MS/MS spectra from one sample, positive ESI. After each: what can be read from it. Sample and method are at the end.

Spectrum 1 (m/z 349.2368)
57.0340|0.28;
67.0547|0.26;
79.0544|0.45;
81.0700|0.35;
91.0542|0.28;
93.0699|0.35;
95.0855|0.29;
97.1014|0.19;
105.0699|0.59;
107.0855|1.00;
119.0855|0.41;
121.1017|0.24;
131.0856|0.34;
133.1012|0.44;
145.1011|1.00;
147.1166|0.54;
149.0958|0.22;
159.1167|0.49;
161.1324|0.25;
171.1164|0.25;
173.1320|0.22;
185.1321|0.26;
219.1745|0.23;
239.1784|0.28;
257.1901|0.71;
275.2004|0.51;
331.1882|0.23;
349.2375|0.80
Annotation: A weak lead: MG 18:4;O, C21H34O5, [M+H-H2O]+. Confidence 0.56. Elutes at 261 s.
Annotated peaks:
- 57.0340: C3H5O+
- 67.0547: C5H7+
- 79.0544: C6H7+
- 81.0700: C6H9+
- 91.0542: C7H7+
- 93.0699: C7H9+
- 95.0855: C7H11+
- 97.1014: C7H13+
- 105.0699: C8H9+
- 107.0855: C8H11+
- 119.0855: C9H11+
- 149.0958: C10H13O+
- 159.1167: C12H15+ (C9H18O4 lost)
- 161.1324: C12H17+ (C9H16O4 lost)
- 171.1164: C13H15+ (C8H18O4 lost)
- 173.1320: C13H17+ (C8H16O4 lost)
- 185.1321: C14H17+ (C7H16O4 lost)
- 219.1745: C15H23O+ (C6H10O3 lost)
- 257.1901: C18H25O+ (C3H8O3 lost)
- 275.2004: C18H27O2+ (C3H6O2 lost)
- 349.2375: C21H33O4+ (precursor)

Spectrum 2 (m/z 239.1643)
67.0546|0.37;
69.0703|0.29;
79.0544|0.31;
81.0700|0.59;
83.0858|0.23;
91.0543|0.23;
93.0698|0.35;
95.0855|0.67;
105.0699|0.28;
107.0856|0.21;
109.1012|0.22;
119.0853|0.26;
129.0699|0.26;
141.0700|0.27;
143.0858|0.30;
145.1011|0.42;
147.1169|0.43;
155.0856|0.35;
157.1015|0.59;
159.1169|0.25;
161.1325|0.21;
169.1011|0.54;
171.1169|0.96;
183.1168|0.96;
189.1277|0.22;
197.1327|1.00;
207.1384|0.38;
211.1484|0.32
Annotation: Ion formula C14H23O3+; adduct and structure open. Confidence 1.00. Elutes at 356 s.
Annotated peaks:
- 67.0546: C5H7+ (C9H16O3 lost)
- 69.0703: C5H9+ (C9H14O3 lost)
- 79.0544: C6H7+ (C8H16O3 lost)
- 81.0700: C6H9+ (C8H14O3 lost)
- 83.0858: C6H11+ (C8H12O3 lost)
- 91.0543: C7H7+ (C7H16O3 lost)
- 93.0698: C7H9+ (C7H14O3 lost)
- 95.0855: C7H11+ (C7H12O3 lost)
- 105.0699: C8H9+ (C6H14O3 lost)
- 107.0856: C8H11+ (C6H12O3 lost)
- 109.1012: C8H13+ (C6H10O3 lost)
- 119.0853: C9H11+ (C5H12O3 lost)
- 129.0699: C10H9+ (C4H14O3 lost)
- 141.0700: C11H9+ (C3H14O3 lost)
- 143.0858: C11H11+ (C3H12O3 lost)
- 155.0856: C12H11+ (C2H12O3 lost)
- 157.1015: C12H13+ (C2H10O3 lost)
- 159.1169: C12H15+ (C2H8O3 lost)
- 161.1325: C12H17+ (C2H6O3 lost)
- 169.1011: C13H13+ (CH10O3 lost)
- 171.1169: C13H15+ (CH8O3 lost)
- 189.1277: C13H17O+ (CH6O2 lost)
- 207.1384: C13H19O2+ (CH4O lost)

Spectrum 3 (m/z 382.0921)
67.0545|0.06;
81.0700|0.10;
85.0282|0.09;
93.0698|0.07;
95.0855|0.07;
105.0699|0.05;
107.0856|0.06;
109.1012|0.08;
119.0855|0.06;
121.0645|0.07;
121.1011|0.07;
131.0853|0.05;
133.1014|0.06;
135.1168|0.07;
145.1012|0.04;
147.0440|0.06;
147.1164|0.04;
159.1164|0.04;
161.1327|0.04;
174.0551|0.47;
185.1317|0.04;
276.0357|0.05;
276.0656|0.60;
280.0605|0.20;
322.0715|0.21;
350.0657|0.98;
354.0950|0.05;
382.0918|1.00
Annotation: Likely formula C20H15NO7 ([M+H]+, ion C20H16NO7+). Confidence 0.73. Elutes at 269 s.
Annotated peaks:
- 67.0545: C5H7+
- 81.0700: C6H9+
- 85.0282: C4H5O2+
- 93.0698: C7H9+
- 105.0699: C8H9+
- 121.0645: C8H9O+
- 147.0440: C9H7O2+
- 174.0551: C10H8NO2+
- 276.0656: C17H10NO3+ (C3H6O4 lost)
- 280.0605: C16H10NO4+ (C4H6O3 lost)
- 322.0715: C18H12NO5+ (C2H4O2 lost)
- 350.0657: C19H12NO6+ (CH4O lost)
- 382.0918: C20H16NO7+ (precursor)

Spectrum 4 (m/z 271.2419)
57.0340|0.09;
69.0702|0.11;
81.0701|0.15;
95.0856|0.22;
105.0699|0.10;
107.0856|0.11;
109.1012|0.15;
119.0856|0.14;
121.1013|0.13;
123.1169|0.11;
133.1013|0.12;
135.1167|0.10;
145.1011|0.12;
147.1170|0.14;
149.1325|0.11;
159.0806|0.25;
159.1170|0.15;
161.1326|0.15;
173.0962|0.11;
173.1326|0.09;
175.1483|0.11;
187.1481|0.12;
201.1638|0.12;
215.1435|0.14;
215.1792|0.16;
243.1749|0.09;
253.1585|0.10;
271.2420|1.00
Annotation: Ion formula C20H31+; adduct and structure open. Confidence 1.00. Elutes at 377 s.
Annotated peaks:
- 69.0702: C5H9+
- 81.0701: C6H9+ (C14H22 lost)
- 95.0856: C7H11+ (C13H20 lost)
- 105.0699: C8H9+ (C12H22 lost)
- 107.0856: C8H11+ (C12H20 lost)
- 109.1012: C8H13+ (C12H18 lost)
- 119.0856: C9H11+ (C11H20 lost)
- 123.1169: C9H15+ (C11H16 lost)
- 149.1325: C11H17+ (C9H14 lost)
- 159.1170: C12H15+ (C8H16 lost)
- 161.1326: C12H17+ (C8H14 lost)
- 173.1326: C13H17+ (C7H14 lost)
- 175.1483: C13H19+ (C7H12 lost)
- 187.1481: C14H19+ (C6H12 lost)
- 201.1638: C15H21+ (C5H10 lost)
- 215.1792: C16H23+ (C4H8 lost)
- 271.2420: C20H31+ (precursor)

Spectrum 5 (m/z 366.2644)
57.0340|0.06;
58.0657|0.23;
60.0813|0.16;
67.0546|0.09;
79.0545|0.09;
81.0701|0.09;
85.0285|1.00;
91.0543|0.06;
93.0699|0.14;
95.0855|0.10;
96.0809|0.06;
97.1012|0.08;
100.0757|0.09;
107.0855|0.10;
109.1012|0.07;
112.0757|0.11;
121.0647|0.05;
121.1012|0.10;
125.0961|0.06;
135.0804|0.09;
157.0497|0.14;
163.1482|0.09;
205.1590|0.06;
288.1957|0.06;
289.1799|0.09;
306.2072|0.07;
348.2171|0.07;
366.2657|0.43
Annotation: A weak lead: CAR 14:3, C21H35NO4, [M+H]+. Confidence 0.65. Elutes at 318 s.
Annotated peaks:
- 57.0340: C3H5O+
- 58.0657: C3H8N+
- 60.0813: C3H10N+
- 67.0546: C5H7+
- 79.0545: C6H7+
- 81.0701: C6H9+
- 85.0285: C4H5O2+
- 91.0543: C7H7+
- 93.0699: C7H9+
- 95.0855: C7H11+
- 96.0809: C6H10N+
- 97.1012: C7H13+
- 100.0757: C5H10NO+
- 107.0855: C8H11+
- 109.1012: C8H13+
- 112.0757: C6H10NO+
- 121.0647: C8H9O+
- 125.0961: C8H13O+
- 135.0804: C9H11O+
- 157.0497: C7H9O4+
- 163.1482: C12H19+
- 205.1590: C14H21O+ (C7H15NO3 lost)
- 288.1957: C18H26NO2+ (C3H10O2 lost)
- 289.1799: C18H25O3+ (C3H11NO lost)
- 306.2072: C18H28NO3+ (C3H8O lost)
- 366.2657: C21H36NO4+ (precursor)

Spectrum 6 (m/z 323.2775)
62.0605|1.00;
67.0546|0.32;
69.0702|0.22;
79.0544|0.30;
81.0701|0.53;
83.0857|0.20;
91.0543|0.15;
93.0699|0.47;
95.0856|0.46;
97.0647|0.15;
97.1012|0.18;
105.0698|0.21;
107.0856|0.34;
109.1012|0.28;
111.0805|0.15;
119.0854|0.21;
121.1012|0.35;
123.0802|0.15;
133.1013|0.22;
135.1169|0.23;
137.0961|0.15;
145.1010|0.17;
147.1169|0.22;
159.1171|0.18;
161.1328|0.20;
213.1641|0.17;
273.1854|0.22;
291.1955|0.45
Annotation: Probably NAE 18:3, C20H35NO2, as [M+H]+. What was isolated is the M+1 isotope of that ion. Confidence 0.82. Elutes at 399 s.

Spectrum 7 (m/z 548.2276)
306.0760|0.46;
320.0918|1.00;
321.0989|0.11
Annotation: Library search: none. Tentative formulas, best first: C31H34NO8+ (80% of fragment height). The first would be C31H33NO8 as [M+H]+. Under C31H34NO8+: main product ions: 320.0918 C19H14NO4+, 306.0760 C18H12NO4+. Elutes at 318 s.

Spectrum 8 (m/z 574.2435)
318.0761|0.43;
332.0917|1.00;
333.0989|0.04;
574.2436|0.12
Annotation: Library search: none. Tentative formulas, best first: C33H36NO8+ (95% of fragment height). The first would be C33H35NO8 as [M+H]+. Under C33H36NO8+: main product ions: 332.0917 C20H14NO4+, 318.0761 C19H12NO4+. Elutes at 432 s.

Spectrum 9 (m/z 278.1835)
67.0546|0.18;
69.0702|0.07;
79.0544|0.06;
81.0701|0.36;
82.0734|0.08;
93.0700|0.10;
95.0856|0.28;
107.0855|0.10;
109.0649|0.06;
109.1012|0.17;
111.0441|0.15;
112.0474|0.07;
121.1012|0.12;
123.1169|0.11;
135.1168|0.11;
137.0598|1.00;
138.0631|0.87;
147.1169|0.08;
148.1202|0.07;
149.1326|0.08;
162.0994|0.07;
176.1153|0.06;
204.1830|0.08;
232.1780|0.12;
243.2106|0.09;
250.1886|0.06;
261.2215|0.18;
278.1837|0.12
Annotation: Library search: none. No formula scored well. Precursor loses CH2O2 to 232.1780. Fragments with one fitting formula: 149.1326 C11H17+, 123.1169 C9H15+, 111.0441 C6H7O2+, 109.1012 C8H13+, 109.0649 C7H9O+, 107.0855 C8H11+, 95.0856 C7H11+, 93.0700 C7H9+, 81.0701 C6H9+, 79.0544 C6H7+, 69.0702 C5H9+, 67.0546 C5H7+. Elutes at 412 s.

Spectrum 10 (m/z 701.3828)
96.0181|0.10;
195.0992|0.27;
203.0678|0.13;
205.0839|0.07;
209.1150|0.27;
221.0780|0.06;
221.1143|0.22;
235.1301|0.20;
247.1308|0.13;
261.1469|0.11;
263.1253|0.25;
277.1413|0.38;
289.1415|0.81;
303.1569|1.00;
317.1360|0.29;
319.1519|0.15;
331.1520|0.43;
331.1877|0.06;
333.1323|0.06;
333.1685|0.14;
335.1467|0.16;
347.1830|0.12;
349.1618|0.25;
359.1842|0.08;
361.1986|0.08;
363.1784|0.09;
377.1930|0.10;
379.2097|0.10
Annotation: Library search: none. No formula scored well. Elutes at 406 s.

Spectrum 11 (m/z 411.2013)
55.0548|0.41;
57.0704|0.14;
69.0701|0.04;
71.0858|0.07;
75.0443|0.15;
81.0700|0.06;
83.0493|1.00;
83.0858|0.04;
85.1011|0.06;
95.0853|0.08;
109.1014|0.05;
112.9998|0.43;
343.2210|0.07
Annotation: Likely formula C21H30O8 ([M+H]+, ion C21H31O8+). Confidence 0.77. Elutes at 437 s.
Annotated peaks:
- 55.0548: C4H7+
- 57.0704: C4H9+
- 69.0701: C5H9+
- 71.0858: C5H11+
- 75.0443: C3H7O2+
- 81.0700: C6H9+
- 83.0493: C5H7O+
- 83.0858: C6H11+
- 85.1011: C6H13+
- 95.0853: C7H11+
- 109.1014: C8H13+

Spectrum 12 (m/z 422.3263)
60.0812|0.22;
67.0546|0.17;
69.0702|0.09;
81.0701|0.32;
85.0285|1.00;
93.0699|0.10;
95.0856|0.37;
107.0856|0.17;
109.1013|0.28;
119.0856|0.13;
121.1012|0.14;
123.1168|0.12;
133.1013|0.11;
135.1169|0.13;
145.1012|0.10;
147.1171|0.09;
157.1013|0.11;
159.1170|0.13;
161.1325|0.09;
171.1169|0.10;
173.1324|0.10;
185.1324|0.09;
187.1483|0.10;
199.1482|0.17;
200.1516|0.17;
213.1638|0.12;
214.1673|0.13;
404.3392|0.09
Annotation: Ion formula probably C25H44NO4+. Confidence 0.78. Elutes at 373 s.
Annotated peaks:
- 60.0812: C3H10N+
- 67.0546: C5H7+
- 69.0702: C5H9+
- 81.0701: C6H9+
- 85.0285: C4H5O2+
- 93.0699: C7H9+
- 95.0856: C7H11+
- 107.0856: C8H11+
- 109.1013: C8H13+
- 119.0856: C9H11+
- 123.1168: C9H15+
- 157.1013: C12H13+
- 159.1170: C12H15+
- 161.1325: C12H17+
- 171.1169: C13H15+
- 173.1324: C13H17+
- 185.1324: C14H17+
- 187.1483: C14H19+
- 199.1482: C15H19+
- 213.1638: C16H21+

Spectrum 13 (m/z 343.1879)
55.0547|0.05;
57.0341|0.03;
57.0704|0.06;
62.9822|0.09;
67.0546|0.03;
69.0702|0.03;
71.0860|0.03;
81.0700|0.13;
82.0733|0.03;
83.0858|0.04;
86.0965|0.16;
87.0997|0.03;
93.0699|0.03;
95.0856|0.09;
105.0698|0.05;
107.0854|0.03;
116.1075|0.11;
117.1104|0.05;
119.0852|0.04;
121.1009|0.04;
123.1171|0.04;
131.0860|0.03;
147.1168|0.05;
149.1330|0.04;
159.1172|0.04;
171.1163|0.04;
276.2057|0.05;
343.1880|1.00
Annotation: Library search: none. No formula scored well. Fragments with one fitting formula: 159.1172 C12H15+, 149.1330 C11H17+, 123.1171 C9H15+, 119.0852 C9H11+, 116.1075 C6H14NO+, 107.0854 C8H11+, 105.0698 C8H9+, 95.0856 C7H11+, 93.0699 C7H9+, 86.0965 C5H12N+, 83.0858 C6H11+, 81.0700 C6H9+, 71.0860 C5H11+, 69.0702 C5H9+, 67.0546 C5H7+, 55.0547 C4H7+. Commonly read as 86.0965 (leucine or isoleucine immonium), though other structures fit. Elutes at 428 s.

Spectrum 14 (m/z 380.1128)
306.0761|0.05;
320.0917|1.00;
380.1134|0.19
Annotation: Ion formula probably C21H18NO6+. Confidence 0.79. Elutes at 284 s.
Annotated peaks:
- 306.0761: C18H12NO4+ (C3H6O2 lost)
- 320.0917: C19H14NO4+ (C2H4O2 lost)
- 380.1134: C21H18NO6+ (precursor)

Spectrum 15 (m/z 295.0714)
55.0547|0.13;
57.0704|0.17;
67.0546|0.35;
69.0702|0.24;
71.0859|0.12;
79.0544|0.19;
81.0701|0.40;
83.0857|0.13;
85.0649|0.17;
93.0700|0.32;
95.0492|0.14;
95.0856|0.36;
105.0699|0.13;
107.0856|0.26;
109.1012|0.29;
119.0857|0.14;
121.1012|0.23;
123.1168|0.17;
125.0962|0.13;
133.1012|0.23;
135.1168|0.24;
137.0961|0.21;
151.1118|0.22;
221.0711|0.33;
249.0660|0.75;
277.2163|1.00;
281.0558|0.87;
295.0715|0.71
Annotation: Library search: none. No formula scored well. Precursor loses CH2O2 to 249.0660, C2H2O3 to 221.0711. Fragments with one fitting formula: 151.1118 C10H15O+, 137.0961 C9H13O+, 125.0962 C8H13O+, 119.0857 C9H11+, 109.1012 C8H13+, 107.0856 C8H11+, 105.0699 C8H9+, 95.0856 C7H11+, 95.0492 C6H7O+, 93.0700 C7H9+, 85.0649 C5H9O+, 83.0857 C6H11+, 81.0701 C6H9+, 79.0544 C6H7+, 71.0859 C5H11+, 69.0702 C5H9+, 67.0546 C5H7+, 57.0704 C4H9+. Elutes at 331 s.

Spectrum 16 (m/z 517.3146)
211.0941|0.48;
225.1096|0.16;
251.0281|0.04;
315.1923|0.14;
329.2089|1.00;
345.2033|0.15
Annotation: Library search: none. Tentative formulas, best first: C28H46NaO7+ (87% of fragment height). Elutes at 418 s.

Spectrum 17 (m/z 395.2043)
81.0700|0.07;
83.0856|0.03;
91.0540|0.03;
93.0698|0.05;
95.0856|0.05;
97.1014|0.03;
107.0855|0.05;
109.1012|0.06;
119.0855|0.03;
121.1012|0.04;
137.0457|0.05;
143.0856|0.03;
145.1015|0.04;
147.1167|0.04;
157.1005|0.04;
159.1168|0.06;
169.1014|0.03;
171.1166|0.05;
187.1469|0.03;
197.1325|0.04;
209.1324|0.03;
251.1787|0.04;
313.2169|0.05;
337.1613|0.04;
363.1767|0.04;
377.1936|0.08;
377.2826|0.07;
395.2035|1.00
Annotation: Ion formula probably C19H32NaO7+. Another ion of the same compound would help confirm this. Confidence 0.90. Elutes at 260 s.
Annotated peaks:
- 81.0700: C6H9+
- 83.0856: C6H11+
- 91.0540: C7H7+
- 93.0698: C7H9+
- 95.0856: C7H11+
- 97.1014: C7H13+
- 107.0855: C8H11+
- 109.1012: C8H13+
- 119.0855: C9H11+
- 143.0856: C11H11+
- 157.1005: C12H13+
- 159.1168: C12H15+
- 169.1014: C13H13+
- 171.1166: C13H15+
- 197.1325: C15H17+ (C4H15NaO7 lost)
- 209.1324: C16H17+ (C3H15NaO7 lost)
- 337.1613: C16H26NaO6+ (C3H6O lost)
- 377.1936: C19H30NaO6+ (H2O lost)
- 395.2035: C19H32NaO7+ (precursor)

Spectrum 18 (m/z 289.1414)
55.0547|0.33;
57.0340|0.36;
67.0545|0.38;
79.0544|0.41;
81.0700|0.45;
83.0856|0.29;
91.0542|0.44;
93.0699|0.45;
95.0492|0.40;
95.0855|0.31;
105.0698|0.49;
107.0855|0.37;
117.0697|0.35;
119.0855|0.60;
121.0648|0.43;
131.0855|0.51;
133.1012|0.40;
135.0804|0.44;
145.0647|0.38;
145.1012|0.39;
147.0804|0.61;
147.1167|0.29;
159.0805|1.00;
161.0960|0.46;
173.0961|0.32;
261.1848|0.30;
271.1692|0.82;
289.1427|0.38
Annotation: Likely formula C15H22O4 ([M+Na]+, ion C15H22NaO4+). Another ion of the same compound would help confirm this. Confidence 0.73. Elutes at 279 s.
Annotated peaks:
- 55.0547: C4H7+
- 57.0340: C3H5O+
- 67.0545: C5H7+
- 79.0544: C6H7+
- 81.0700: C6H9+
- 83.0856: C6H11+
- 91.0542: C7H7+ (C8H15NaO4 lost)
- 93.0699: C7H9+ (C8H13NaO4 lost)
- 95.0492: C6H7O+ (C9H15NaO3 lost)
- 95.0855: C7H11+ (C8H11NaO4 lost)
- 105.0698: C8H9+ (C7H13NaO4 lost)
- 107.0855: C8H11+ (C7H11NaO4 lost)
- 117.0697: C9H9+ (C6H13NaO4 lost)
- 119.0855: C9H11+ (C6H11NaO4 lost)
- 121.0648: C8H9O+ (C7H13NaO3 lost)
- 135.0804: C9H11O+ (C6H11NaO3 lost)
- 145.0647: C10H9O+ (C5H13NaO3 lost)
- 147.0804: C10H11O+ (C5H11NaO3 lost)
- 159.0805: C11H11O+ (C4H11NaO3 lost)
- 161.0960: C11H13O+ (C4H9NaO3 lost)
- 173.0961: C12H13O+ (C3H9NaO3 lost)
- 289.1427: C15H22NaO4+ (precursor)

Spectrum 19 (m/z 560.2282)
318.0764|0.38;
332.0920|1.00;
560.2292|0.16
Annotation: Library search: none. Tentative formulas, best first: C32H34NO8+ (79% of fragment height). The first would be C32H33NO8 as [M+H]+. Under C32H34NO8+: fragments: 332.0920 C20H14NO4+, 318.0764 C19H12NO4+. Elutes at 386 s.

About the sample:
Source given for the study: environmental samples
Acquired on: Q Exactive
Run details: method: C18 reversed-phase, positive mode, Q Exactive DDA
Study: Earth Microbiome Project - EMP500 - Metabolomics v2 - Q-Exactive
